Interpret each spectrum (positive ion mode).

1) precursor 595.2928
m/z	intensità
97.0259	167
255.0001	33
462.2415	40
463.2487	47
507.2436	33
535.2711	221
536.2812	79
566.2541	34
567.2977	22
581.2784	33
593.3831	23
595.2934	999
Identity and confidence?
Best ion formula, uncertain: C35H39N4O5+. (p = 0.50). RT = 7.7 min.
Annotated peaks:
  462.2415 C27H32N3O4+
  507.2436 C31H31N4O3+
  535.2711 C33H35N4O3+
  566.2541 C33H34N4O5+•
  567.2977 C34H39N4O4+
  581.2784 C34H37N4O5+
  595.2934 C35H39N4O5+ (precursor)
Possible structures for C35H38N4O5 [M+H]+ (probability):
  CCC1=C(C=O)c2cc3nc(c(C)c4[nH]c(c5c6[nH]c(cc1n2)c(CC)c6C(O)=C5)C(CCC(=O)O)C4C)C(C)=C3C(C)O, p=0.11
  C=Cc1c(C)c2cc3[nH]c(cc4nc(cc5nc(cc1[nH]2)C(C)=C5CCC(=O)O)C(CCC(=O)O)=C4C)c(C)c3CCOC, p=0.03
  other, p=0.86

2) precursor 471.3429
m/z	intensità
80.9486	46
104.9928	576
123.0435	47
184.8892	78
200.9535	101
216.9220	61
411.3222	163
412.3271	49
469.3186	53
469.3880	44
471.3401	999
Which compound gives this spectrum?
Formula candidates: C25H47N2O6+ (score 0.08, explains 45%). Neutral losses: C2H4O2 to 411.3222. RT = 10.1 min

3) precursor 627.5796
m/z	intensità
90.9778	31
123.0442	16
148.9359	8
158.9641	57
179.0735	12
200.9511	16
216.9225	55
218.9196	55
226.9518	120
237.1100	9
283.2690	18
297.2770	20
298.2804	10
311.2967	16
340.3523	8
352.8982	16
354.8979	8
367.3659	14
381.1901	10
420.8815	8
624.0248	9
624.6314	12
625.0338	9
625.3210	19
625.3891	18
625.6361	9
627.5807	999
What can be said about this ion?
Reads as inorganic or metal-containing ion. (p = 0.80). RT = 11.3 min

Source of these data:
Organism or sample type: Mus musculus
Instrument: maXis
Study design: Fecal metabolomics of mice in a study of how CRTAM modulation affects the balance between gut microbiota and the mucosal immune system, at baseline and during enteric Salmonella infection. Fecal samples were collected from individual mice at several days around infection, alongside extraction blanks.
This injection: extract: 50% methanol; time: day 15; health: healthy; material: feces; sex: male; method: C18 reverse phase, positive ESI, Bruker maXis Impact; treatment: Salmonella infection
Study: SEED - Mouse Fecal Samples
